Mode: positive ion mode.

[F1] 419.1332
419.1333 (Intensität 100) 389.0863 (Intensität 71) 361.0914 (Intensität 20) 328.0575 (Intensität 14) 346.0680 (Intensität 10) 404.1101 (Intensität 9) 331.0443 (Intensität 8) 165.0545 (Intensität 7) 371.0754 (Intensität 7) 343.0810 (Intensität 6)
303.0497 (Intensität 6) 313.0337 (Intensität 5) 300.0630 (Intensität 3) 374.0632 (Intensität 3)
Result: Tentatively 7-Hydroxy-3,3',4',5,6,8-hexamethoxyflavone, COc1ccc(-c2oc3c(OC)c(O)c(OC)c(OC)c3c(=O)c2OC)cc1OC or a related isomer (C21H22O9, [M+H]+). (p = 0.52). Collision energy 27.5.
Chance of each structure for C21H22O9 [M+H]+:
- COc1ccc(-c2oc3c(OC)c(OC)c(OC)c(O)c3c(=O)c2OC)cc1OC 0.30
- Natsudaidain, COc1ccc(-c2oc3c(OC)c(OC)c(OC)c(OC)c3c(=O)c2O)cc1OC 0.07
- 7-Hydroxy-3,3',4',5,6,8-hexamethoxyflavone, COc1ccc(-c2oc3c(OC)c(O)c(OC)c(OC)c3c(=O)c2OC)cc1OC 0.05
- Gardenin A, COc1cc(-c2cc(=O)c3c(O)c(OC)c(OC)c(OC)c3o2)cc(OC)c1OC 0.03
- other 0.55

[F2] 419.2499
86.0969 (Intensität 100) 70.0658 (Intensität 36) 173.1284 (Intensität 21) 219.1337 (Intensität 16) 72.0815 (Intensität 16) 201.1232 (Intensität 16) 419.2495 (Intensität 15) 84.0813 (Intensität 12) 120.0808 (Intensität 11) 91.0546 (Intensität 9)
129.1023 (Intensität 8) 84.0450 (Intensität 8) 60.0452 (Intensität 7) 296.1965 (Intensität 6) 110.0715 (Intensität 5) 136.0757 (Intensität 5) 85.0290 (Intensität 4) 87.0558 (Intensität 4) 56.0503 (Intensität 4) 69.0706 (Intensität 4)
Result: Main product ions: 86.0969 C5H12N+, 70.0658 C4H8N+. Tentative composition C18H35N4O7+. (p = 0.69). Collision energy 27.5.

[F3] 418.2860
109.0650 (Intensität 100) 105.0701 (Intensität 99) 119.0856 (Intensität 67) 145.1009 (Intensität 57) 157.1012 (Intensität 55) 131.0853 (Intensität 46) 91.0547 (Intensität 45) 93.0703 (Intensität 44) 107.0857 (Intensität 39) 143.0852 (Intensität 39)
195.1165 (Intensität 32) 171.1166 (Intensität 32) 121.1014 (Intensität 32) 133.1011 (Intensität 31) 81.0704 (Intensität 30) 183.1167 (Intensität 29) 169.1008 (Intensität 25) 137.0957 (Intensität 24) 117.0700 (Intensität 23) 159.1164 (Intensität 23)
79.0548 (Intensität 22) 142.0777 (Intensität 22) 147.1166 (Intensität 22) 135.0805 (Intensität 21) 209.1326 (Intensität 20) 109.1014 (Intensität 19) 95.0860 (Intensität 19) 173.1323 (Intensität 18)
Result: Low-mass fragments fit 119.0856 C9H11+, 109.0650 C7H9O+, 105.0701 C8H9+. Ranked ion formulas (unconfirmed): C27H36N3O+ (score 0.16, explains 100%). Collision energy 27.5.

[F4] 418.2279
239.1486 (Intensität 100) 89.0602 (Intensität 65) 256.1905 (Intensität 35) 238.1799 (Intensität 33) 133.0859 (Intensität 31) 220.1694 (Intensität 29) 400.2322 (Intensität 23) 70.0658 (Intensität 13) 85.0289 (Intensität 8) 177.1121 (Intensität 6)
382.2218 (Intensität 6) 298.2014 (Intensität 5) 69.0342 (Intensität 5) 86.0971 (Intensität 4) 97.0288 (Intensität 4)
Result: Main product ions: 239.1486 C10H23O6+, 89.0602 C4H9O2+. Tentative composition C16H36NO11+. (p = 0.55). Collision energy 27.5.

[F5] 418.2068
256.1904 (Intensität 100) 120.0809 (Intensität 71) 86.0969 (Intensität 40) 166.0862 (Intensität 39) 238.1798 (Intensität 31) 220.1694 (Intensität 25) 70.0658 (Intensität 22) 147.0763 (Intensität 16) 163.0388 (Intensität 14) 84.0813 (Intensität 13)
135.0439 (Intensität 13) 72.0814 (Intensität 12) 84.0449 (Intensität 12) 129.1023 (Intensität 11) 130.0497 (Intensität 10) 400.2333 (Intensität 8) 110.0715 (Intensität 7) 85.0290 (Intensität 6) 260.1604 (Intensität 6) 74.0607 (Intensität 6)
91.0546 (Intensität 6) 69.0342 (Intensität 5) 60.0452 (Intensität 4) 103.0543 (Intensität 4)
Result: Low-mass fragments fit 120.0809 C8H10N+, 86.0969 C5H12N+, 70.0658 C4H8N+. Commonly read as 120.0809 (phenylalanine immonium), 86.0969 (leucine or isoleucine immonium), 70.0658 (proline immonium), though other structures fit. Collision energy 27.5.

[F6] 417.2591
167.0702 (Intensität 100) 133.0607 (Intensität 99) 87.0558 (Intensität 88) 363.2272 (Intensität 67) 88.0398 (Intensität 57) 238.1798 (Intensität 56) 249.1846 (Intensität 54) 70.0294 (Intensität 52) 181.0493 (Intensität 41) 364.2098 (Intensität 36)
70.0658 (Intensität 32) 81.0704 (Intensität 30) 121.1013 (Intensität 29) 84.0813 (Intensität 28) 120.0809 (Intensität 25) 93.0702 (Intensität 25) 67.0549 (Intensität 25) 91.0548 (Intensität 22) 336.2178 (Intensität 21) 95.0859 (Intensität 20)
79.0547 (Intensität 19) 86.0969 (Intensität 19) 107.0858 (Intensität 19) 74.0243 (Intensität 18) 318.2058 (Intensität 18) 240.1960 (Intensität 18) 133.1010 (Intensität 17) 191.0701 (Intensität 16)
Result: Losses from the precursor: 3 H2O to 363.2272. Assigned ions: 363.2272 C20H31N2O4+, 238.1798 C14H24NO2+, 167.0702 C9H11O3+, 133.0607 C4H9N2O3+, 88.0398 C3H6NO2+, 87.0558 C3H7N2O+. Tentative composition C20H37N2O7+. (p = 0.80). Collision energy 27.5.

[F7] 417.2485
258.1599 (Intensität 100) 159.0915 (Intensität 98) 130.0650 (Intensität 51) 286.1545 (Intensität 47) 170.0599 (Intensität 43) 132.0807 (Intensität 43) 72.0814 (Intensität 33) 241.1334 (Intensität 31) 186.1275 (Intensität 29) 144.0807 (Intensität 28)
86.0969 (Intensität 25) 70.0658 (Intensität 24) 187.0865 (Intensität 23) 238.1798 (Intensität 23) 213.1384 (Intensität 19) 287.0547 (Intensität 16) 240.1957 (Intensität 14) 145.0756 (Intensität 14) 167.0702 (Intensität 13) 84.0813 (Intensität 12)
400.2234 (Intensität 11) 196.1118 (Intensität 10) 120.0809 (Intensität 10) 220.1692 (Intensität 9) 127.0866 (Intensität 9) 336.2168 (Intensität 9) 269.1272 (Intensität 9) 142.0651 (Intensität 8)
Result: Losses from the precursor: NH3 to 400.2234. Fragments: 258.1599 C15H20N3O+, 159.0915 C10H11N2+. Tentatively CCC(C)C(NC(=O)C(NC(=O)C(N)Cc1c[nH]c2ccccc12)C(C)C)C(=O)O or a related isomer (C22H32N4O4, [M+H]+). (p = 0.52). Collision energy 27.5.
Chance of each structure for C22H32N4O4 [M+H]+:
- CCC(C)C(NC(=O)C(NC(=O)C(N)Cc1c[nH]c2ccccc12)C(C)C)C(=O)O 0.37
- CC(C)CC(NC(=O)C(NC(=O)C(N)Cc1c[nH]c2ccccc12)C(C)C)C(=O)O 0.17
- other 0.46

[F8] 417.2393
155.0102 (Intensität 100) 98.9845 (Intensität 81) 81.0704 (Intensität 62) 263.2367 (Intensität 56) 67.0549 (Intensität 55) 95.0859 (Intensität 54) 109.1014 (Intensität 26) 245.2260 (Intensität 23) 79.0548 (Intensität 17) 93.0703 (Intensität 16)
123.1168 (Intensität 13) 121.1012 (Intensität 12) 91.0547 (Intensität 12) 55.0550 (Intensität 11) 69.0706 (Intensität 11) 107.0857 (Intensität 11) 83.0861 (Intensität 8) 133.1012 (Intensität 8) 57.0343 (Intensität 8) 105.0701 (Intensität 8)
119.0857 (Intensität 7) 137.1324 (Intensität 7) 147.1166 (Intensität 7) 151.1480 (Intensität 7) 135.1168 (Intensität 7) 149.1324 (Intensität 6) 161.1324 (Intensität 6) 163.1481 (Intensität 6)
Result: Tentative composition C21H38O6P+. (p = 0.64). Collision energy 27.5.
Chance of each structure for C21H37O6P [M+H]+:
- CPA(18:2(9Z,12Z)/0:0), CCCCCC=CCC=CCCCCCCCC(=O)OCC1COP(=O)(O)O1 0.43
- other 0.57

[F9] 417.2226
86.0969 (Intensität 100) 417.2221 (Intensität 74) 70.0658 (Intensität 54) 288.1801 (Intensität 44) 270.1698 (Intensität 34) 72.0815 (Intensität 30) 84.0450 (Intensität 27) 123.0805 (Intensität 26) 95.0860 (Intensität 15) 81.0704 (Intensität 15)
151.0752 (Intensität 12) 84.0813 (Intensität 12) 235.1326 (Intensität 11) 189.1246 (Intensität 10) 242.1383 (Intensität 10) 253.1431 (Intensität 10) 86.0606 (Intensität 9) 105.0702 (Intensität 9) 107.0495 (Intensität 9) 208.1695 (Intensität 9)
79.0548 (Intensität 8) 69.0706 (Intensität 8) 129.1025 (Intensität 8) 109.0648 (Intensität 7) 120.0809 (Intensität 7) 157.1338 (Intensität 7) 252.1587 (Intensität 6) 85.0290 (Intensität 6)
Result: Losses from the precursor: C5H7NO3 to 288.1801. Ranked ion formulas (unconfirmed): C19H33N2O8+ (score 0.72, explains 100%). The first would be C19H32N2O8 as [M+H]+. If C19H33N2O8+: peaks explained: 288.1801 C14H26NO5+, 270.1698 C14H24NO4+, 86.0969 C5H12N+, 84.0450 C4H6NO+, 72.0815 C4H10N+, 70.0658 C4H8N+. Collision energy 27.5.

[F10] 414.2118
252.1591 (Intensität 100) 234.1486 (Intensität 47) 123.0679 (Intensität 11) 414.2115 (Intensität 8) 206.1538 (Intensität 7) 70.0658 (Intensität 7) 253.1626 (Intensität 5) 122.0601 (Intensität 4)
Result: Losses from the precursor: C6H10O5 to 252.1591, C6H12O6 to 234.1486. Tentative composition C20H32NO8+. (p = 0.68). Collision energy 27.5.

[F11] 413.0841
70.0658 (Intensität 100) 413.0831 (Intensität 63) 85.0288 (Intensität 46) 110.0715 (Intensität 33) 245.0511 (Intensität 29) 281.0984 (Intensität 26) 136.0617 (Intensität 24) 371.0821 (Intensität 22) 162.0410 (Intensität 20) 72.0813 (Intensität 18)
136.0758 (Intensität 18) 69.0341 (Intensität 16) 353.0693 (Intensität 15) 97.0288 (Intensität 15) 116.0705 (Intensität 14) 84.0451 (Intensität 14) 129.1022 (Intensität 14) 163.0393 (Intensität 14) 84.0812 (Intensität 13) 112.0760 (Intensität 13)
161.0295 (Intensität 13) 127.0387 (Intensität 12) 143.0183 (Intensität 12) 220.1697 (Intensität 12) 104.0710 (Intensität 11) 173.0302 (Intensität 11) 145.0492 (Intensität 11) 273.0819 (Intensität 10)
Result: Low-mass fragments fit 110.0715 C5H8N3+, 85.0288 C4H5O2+, 70.0658 C4H8N+. Commonly read as 110.0715 (histidine immonium), 70.0658 (proline immonium), though other structures fit. Collision energy 27.5.

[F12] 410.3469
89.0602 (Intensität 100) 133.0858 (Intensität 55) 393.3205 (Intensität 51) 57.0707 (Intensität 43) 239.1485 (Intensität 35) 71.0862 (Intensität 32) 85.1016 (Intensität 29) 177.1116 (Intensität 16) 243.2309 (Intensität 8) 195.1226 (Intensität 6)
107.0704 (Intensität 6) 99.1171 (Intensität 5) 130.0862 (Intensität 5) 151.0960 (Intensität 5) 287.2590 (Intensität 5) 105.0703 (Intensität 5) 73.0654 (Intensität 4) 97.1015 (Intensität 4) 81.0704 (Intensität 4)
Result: Losses from the precursor: NH3 to 393.3205. Tentatively 2-[2-[2-[2-(2-undecoxyethoxy)ethoxy]ethoxy]ethoxy]ethanol, CCCCCCCCCCCOCCOCCOCCOCCOCCO or a related isomer (C21H44O6, [M+NH4]+). Likely class: Organooxygen compounds. (p = 0.56). Collision energy 27.5.
Chance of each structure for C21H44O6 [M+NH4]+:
- 2-[2-[2-[2-(2-undecoxyethoxy)ethoxy]ethoxy]ethoxy]ethanol, CCCCCCCCCCCOCCOCCOCCOCCOCCO 0.56
- CC(C)CCCCCCCCOCCOCCOCCOCCOCCO 0.06
- CCCCCCCC(C)CCOCCOCCOCCOCCOCCO 0.05
- CCC(C)CCCCCCCOCCOCCOCCOCCOCCO 0.05
- other 0.28

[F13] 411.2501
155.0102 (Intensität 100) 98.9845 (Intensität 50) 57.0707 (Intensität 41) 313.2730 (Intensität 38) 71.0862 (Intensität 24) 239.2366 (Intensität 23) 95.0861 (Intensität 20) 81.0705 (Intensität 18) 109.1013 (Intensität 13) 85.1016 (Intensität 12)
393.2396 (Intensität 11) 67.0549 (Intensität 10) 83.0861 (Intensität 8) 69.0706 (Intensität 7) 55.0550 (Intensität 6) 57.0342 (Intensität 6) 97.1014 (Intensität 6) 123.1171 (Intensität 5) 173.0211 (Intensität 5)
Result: Losses from the precursor: H2O to 393.2396, H3PO4 to 313.2730. Likely the lipid LPA 16:0 (C19H39O7P, [M+H]+). (p = 0.80). Collision energy 27.5.

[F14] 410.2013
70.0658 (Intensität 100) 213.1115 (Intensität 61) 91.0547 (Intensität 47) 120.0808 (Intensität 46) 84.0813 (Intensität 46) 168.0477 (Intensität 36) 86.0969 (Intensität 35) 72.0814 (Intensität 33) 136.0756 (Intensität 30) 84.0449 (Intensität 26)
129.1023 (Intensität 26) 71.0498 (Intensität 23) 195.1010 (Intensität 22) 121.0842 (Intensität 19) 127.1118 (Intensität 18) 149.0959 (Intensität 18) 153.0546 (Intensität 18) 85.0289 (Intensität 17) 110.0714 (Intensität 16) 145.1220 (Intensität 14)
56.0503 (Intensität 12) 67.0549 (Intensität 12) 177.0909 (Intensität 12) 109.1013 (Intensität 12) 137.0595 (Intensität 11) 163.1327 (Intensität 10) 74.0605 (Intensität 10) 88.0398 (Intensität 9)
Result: Losses from the precursor: C12H20O10 to 86.0969. Low-mass fragments fit 120.0808 C8H10N+, 91.0547 C7H7+, 70.0658 C4H8N+. Commonly read as 120.0808 (phenylalanine immonium), 91.0547 (benzyl or tropylium), 70.0658 (proline immonium), though other structures fit. Collision energy 27.5.

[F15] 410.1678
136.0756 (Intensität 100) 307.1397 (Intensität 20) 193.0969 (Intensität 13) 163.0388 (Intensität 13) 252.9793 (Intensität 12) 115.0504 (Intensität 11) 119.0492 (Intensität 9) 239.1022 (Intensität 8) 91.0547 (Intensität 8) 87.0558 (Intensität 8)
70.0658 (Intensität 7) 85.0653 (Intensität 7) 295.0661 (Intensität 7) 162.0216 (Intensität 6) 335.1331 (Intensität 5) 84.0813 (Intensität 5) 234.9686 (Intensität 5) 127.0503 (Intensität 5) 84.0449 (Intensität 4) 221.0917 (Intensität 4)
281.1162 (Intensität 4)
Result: Ranked ion formulas (unconfirmed): C15H29N3O8P+ (score 0.52, explains 87%). If C15H29N3O8P+: assigned ions: 193.0969 C10H13N2O2+, 163.0388 C9H7O3+, 136.0756 C8H10NO+, 115.0504 C4H7N2O2+. Collision energy 27.5.

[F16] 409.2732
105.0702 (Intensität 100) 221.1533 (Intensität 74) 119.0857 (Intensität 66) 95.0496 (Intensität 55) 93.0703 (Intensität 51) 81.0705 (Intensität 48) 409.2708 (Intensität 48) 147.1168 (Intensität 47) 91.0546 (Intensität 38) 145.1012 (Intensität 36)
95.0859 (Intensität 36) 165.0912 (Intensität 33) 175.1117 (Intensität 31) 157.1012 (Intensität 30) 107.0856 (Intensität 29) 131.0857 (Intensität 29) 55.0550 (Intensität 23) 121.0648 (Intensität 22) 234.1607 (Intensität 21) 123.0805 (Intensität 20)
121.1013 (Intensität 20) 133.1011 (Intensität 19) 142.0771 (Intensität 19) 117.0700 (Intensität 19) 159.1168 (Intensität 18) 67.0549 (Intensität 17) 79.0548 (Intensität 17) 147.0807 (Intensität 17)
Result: Ion C27H37O3+, likely [M+H]+ of C27H36O3; structure open. (p = 0.81). Collision energy 27.5.
Chance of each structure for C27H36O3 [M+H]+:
- Apo-10'-violaxanthal, CC(C=CC=O)=CC=CC=C(C)C=CC=C(C)C=CC12OC1(C)CC(O)CC2(C)C 0.23
- CC(C=CC=O)=CC=CC=C(C)C=CC=C(C)C1C=C2C(C)(C)CC(O)CC2(C)O1 (in silico) 0.05
- CC(=O)CCCC(C)(C)C(=O)C=CC(C)=CC=CC(C)=CC=CC=C(C)C=CC=O 0.03
- other 0.69

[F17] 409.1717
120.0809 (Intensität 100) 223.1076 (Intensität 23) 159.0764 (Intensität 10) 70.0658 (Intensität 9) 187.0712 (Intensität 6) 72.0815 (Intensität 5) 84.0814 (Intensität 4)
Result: Main product ions: 223.1076 C11H15N2O3+, 187.0712 C7H11N2O4+, 159.0764 C6H11N2O3+, 120.0809 C8H10N+, 72.0815 C4H10N+, 70.0658 C4H8N+. Ion C18H25N4O7+, likely [M+H]+ of C18H24N4O7; structure open. (p = 0.75). Collision energy 27.5.

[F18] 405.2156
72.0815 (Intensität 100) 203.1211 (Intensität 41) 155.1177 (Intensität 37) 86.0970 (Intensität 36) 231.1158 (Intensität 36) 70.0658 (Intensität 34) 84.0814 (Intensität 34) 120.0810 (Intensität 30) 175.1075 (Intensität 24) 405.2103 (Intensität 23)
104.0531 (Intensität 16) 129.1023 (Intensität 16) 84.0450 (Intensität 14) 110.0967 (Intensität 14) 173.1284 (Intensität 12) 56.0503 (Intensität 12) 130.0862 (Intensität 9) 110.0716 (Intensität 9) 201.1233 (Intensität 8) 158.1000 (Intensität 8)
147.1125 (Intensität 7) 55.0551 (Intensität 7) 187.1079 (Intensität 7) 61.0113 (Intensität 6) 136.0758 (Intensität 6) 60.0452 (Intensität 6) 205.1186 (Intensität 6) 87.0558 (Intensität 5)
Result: Low-mass fragments fit 86.0970 C5H12N+, 72.0815 C4H10N+, 70.0658 C4H8N+. Commonly read as 86.0970 (leucine or isoleucine immonium), 70.0658 (proline immonium), though other structures fit. Ranked ion formulas (unconfirmed): C17H33N4O5S+ (score 0.10, explains 100%). Collision energy 27.5.

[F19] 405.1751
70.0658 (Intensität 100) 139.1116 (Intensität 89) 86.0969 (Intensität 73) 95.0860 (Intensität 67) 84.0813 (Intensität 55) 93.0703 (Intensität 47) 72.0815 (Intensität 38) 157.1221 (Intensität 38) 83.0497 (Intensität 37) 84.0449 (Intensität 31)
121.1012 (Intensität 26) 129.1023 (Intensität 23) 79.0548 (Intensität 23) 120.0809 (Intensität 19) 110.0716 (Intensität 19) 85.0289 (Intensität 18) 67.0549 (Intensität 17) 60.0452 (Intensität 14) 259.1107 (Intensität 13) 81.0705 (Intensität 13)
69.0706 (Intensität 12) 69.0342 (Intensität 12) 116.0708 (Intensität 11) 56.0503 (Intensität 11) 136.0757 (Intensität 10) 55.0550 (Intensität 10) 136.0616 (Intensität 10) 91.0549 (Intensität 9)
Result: Losses from the precursor: C12H20O10 to 81.0705. Low-mass fragments fit 95.0860 C7H11+, 86.0969 C5H12N+, 70.0658 C4H8N+. Commonly read as 86.0969 (leucine or isoleucine immonium), 70.0658 (proline immonium), though other structures fit. Collision energy 27.5.

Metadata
Organism listed for the study: Carica papaya
Instrument: Q Exactive
Dataset: Reference metabolome of Carica papaya, several tissues, redundant spectra removed
